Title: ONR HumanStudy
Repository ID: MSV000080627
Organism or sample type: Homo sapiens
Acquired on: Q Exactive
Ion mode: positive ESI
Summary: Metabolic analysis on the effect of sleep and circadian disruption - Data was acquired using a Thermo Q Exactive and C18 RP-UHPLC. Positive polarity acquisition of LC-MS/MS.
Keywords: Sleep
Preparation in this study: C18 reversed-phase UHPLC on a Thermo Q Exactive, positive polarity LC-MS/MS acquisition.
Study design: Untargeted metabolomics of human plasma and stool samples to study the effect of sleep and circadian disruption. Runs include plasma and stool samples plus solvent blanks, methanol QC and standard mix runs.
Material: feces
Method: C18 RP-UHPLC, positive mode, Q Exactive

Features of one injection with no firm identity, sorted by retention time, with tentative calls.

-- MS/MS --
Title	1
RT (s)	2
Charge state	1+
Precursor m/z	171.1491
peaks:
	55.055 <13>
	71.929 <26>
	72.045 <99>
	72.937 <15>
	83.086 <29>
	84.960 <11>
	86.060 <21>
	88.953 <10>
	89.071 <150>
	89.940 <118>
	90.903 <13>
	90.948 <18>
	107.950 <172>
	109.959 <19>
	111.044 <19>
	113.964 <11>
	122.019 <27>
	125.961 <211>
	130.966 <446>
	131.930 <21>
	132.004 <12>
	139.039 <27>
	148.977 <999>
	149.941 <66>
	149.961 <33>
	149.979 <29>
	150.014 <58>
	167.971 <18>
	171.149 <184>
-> Tentative composition C9H19N2O+. Much of the strong signal is not assigned to this ion.

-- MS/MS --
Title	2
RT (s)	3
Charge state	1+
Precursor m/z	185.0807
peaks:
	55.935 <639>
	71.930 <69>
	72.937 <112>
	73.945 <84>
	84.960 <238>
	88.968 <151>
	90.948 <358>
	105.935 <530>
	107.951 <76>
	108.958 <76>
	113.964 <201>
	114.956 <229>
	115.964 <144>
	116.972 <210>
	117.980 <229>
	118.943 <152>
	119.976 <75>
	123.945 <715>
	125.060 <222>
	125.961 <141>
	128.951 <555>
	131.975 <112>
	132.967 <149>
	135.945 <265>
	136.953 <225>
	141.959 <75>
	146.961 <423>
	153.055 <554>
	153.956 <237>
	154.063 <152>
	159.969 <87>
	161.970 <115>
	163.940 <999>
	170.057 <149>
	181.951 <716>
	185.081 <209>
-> Reads as inorganic or metal-containing ion.

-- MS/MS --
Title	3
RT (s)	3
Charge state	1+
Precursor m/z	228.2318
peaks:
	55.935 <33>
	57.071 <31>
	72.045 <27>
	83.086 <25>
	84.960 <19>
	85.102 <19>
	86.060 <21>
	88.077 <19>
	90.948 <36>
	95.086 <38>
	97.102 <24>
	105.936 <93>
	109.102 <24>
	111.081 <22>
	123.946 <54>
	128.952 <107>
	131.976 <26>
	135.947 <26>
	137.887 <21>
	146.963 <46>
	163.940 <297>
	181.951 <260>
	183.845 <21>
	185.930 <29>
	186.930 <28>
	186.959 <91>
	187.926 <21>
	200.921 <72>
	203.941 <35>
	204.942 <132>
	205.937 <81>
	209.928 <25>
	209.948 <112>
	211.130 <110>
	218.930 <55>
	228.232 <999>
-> Reads as inorganic or metal-containing ion.
